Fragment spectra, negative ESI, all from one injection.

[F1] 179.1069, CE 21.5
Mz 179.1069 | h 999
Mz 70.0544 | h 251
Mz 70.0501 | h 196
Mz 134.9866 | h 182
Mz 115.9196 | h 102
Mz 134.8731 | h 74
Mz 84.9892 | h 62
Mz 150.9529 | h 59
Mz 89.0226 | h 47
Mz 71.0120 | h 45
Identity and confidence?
Likely inorganic or metal-containing ion. A better scan would help confirm this. The spectrum may be mixed. Retention 4.1 min.

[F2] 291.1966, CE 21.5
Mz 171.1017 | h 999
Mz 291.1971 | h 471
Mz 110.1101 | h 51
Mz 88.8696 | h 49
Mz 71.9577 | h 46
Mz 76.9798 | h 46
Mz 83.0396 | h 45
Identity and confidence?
C18H27O3-; most likely C18H28O3 as [M-H]-. No structure assigned. A better scan would help confirm this. Retention 3.1 min.
Fragment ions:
  291.1971 C18H27O3- precursor
  171.1017 C9H15O3-

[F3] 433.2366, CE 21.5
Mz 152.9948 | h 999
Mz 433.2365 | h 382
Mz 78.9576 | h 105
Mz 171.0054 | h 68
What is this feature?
Likely the lipid LPA 18:2 (C21H39O7P, [M-H]-). A better scan would help confirm this. Retention 3.6 min.
Fragment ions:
  433.2365 C21H38O7P- precursor
  171.0054 C3H8O6P-
  152.9948 C3H6O5P-

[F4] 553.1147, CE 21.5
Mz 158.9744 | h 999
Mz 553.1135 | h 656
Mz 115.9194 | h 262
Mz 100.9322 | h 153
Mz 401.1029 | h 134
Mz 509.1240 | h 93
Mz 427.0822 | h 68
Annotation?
Composition C31H21O10-; not identified further. A better scan would help confirm this. Some main peaks are unassigned, so the spectrum may be mixed. The spectrum may be mixed. Retention 1.1 min.

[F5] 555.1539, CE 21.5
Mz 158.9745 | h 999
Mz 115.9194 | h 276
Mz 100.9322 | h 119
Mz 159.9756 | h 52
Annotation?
Candidate ion formulas, none certain: C24H26F3N4O6S- (52% of fragment height). Retention 1.7 min.

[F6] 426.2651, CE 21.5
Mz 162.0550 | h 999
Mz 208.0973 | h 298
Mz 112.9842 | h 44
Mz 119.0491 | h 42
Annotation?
C26H36NO4-; most likely C26H37NO4 as [M-H]-. No structure assigned. Retention 2.3 min.

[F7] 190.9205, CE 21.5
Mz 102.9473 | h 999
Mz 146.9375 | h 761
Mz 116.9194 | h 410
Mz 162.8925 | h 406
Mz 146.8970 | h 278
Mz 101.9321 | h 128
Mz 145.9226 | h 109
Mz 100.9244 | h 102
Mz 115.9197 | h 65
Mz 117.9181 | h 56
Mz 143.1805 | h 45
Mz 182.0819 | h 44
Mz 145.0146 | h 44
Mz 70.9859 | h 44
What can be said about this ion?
Likely inorganic or metal-containing ion. The spectrum may be mixed. Retention 4.2 min.

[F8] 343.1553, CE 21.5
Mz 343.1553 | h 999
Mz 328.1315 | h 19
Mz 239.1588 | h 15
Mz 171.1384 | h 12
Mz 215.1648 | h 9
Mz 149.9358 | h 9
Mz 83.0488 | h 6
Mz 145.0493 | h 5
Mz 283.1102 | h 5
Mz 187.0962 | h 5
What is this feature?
Tentative composition C20H23O5-. Retention 1.2 min.

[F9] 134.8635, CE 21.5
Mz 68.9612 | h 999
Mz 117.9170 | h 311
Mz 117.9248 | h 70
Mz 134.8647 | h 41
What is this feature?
Likely inorganic or metal-containing ion. The spectrum may be mixed. Retention 2.7 min.

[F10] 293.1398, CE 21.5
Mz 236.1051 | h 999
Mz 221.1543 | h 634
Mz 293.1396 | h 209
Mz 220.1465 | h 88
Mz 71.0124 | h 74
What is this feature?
Candidate ion formulas, none certain: C16H21O5- (89% of fragment height). If right, neutral C16H22O5, [M-H]-. The spectrum may be mixed. Retention 1.3 min.

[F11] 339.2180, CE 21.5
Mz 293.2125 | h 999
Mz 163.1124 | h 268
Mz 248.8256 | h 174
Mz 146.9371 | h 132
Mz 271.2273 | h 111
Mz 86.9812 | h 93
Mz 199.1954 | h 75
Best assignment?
Tentative composition C19H31O5-. The spectrum may be mixed. Retention 4.2 min.
Fragment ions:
  293.2125 C18H29O3- (loss of CH2O2)
  163.1124 C11H15O-

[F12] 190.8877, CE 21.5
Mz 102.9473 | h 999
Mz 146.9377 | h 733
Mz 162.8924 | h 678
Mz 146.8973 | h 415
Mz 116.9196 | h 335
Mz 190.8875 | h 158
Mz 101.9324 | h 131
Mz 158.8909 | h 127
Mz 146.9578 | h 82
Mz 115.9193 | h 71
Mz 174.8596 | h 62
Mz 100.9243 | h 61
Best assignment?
Likely inorganic or metal-containing ion. The spectrum may be mixed. Retention 5.6 min.

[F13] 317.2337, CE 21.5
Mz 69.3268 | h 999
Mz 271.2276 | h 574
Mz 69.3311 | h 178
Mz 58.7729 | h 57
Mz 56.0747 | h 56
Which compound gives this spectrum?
Composition C17H33O5-; not identified further. A better scan would help confirm this. Some main peaks are unassigned, so the spectrum may be mixed. Retention 4.1 min.

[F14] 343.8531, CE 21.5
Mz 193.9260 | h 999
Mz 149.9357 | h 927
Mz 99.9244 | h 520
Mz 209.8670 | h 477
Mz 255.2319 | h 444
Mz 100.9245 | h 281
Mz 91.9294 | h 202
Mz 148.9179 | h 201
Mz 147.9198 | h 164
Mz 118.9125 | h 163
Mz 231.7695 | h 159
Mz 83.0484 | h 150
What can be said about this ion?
Likely inorganic or metal-containing ion. Retention 5.2 min.

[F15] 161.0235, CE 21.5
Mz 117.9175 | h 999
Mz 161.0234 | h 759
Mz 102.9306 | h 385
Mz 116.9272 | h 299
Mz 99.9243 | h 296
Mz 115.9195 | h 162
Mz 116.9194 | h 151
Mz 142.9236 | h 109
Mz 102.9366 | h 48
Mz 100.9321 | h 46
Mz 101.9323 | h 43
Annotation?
Likely inorganic or metal-containing ion. The spectrum may be mixed. Retention 1.4 min.

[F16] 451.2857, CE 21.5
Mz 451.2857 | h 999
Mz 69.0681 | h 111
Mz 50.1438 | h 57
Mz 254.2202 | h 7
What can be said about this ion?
Tentative composition C29H39O4-. This ion alone may not settle the call. Retention 2.1 min.

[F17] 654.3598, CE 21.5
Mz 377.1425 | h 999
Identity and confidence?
Candidate ion formulas, none certain: C44H48NO4- (62% of fragment height). Retention 4.3 min.

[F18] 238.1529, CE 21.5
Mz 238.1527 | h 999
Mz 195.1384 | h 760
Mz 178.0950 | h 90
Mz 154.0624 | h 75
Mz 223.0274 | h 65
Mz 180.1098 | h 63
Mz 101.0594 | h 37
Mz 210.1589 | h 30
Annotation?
C14H21O3-; most likely C14H22O3 as [M-H]-. No structure assigned. The selected precursor is its M+1 isotope peak. Retention 1.4 min.

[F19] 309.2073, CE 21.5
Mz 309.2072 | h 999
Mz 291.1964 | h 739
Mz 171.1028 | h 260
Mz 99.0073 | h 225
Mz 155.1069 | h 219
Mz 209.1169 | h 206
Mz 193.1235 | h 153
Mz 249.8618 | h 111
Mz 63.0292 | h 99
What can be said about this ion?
C18H29O4-; most likely C18H30O4 as [M-H]-. No structure assigned. A better scan would help confirm this. Retention 4.0 min.
Fragment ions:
  309.2072 C18H29O4- precursor
  291.1964 C18H27O3- (loss of H2O)
  193.1235 C12H17O2-
  171.1028 C9H15O3-
  155.1069 C9H15O2-

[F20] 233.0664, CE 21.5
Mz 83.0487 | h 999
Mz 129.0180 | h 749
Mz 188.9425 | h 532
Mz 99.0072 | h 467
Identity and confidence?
Tentative composition C9H13O7-. This ion alone may not settle the call. The spectrum may be mixed. Retention 3.8 min.

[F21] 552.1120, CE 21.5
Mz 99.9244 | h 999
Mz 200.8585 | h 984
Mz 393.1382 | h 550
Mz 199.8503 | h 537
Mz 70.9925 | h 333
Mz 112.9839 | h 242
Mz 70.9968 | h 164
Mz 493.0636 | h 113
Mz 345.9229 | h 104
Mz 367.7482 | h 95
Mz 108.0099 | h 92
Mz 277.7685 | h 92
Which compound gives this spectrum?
Likely inorganic or metal-containing ion. Retention 4.2 min.

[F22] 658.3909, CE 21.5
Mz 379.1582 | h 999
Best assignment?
Candidate ion formulas, none certain: C44H52NO4- (76% of fragment height). If right, neutral C44H53NO4, [M-H]-. Retention 5.3 min.

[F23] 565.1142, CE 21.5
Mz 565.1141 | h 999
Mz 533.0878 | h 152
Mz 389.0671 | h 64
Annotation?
[M-H]- of C32H22O10; probably Ginkgetin, COc1cc(O)c2c(=O)cc(-c3ccc(OC)c(-c4c(O)cc(O)c5c(=O)cc(-c6ccc(O)cc6)oc45)c3)oc2c1 or a near isomer. Class: Flavonoids. Retention 1.1 min.
Candidates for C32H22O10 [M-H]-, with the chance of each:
  Isoginkgetin, COc1ccc(-c2cc(=O)c3c(O)cc(O)c(-c4cc(-c5cc(=O)c6c(O)cc(O)cc6o5)ccc4OC)c3o2)cc1, p=0.08
  Ginkgetin, COc1cc(O)c2c(=O)cc(-c3ccc(OC)c(-c4c(O)cc(O)c5c(=O)cc(-c6ccc(O)cc6)oc45)c3)oc2c1, p=0.05
  Di-O-methylamentoflavone, COc1ccc(-c2cc(=O)c3c(O)cc(OC)c(-c4cc(-c5cc(=O)c6c(O)cc(O)cc6o5)ccc4O)c3o2)cc1, p=0.04
  something else, p=0.83
Fragment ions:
  565.1141 C32H21O10- precursor
  533.0878 C31H17O9- (loss of CH4O)
  389.0671 C22H13O7-

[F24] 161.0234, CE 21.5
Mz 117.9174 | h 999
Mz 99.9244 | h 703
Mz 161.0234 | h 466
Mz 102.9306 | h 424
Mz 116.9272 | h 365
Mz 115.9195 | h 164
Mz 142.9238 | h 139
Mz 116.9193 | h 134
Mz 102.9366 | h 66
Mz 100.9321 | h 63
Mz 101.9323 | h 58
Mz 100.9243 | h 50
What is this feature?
Likely inorganic or metal-containing ion. The spectrum may be mixed. Retention 1.8 min.

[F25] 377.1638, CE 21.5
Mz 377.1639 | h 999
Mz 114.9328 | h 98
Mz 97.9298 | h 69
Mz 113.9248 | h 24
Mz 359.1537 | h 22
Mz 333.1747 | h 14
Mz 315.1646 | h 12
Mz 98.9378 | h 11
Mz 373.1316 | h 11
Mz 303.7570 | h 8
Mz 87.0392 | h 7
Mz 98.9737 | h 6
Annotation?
Losses from the precursor: H2O to 359.1537, CO2 to 333.1747. Retention 5.5 min.

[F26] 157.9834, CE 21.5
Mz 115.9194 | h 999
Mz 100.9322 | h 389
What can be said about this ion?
Likely inorganic or metal-containing ion. Retention 5.6 min.

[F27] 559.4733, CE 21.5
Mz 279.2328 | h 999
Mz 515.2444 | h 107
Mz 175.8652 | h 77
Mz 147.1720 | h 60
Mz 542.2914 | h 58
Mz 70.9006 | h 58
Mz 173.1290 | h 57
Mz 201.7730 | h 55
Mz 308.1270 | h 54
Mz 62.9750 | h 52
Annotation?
Tentative composition C36H63O4-. Class: Fatty Acyls. This ion alone may not settle the call. Retention 5.4 min.
Fragment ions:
  279.2328 C18H31O2-

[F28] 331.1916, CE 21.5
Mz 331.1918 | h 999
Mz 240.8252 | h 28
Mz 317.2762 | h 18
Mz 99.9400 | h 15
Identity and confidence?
Tentative composition C20H27O4-. Retention 1.8 min.

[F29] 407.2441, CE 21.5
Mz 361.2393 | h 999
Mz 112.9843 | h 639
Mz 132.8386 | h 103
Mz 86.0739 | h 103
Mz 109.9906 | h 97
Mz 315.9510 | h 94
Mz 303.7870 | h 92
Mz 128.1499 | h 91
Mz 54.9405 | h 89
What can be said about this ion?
Tentative composition C23H35O6-. Retention 3.0 min.
Fragment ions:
  361.2393 C22H33O4- (loss of CH2O2)

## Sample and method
Organism or sample type: Solanum lycopersicum
Instrument: Thermo Q Exactive Plus Orbitrap
Strain: Moneymaker
Extract: isopropanol/chloroform/methanol lipid extraction
Material: roots
Method: C30 reversed phase, negative mode
Treatment: hypoxia (48 h waterlogging)
This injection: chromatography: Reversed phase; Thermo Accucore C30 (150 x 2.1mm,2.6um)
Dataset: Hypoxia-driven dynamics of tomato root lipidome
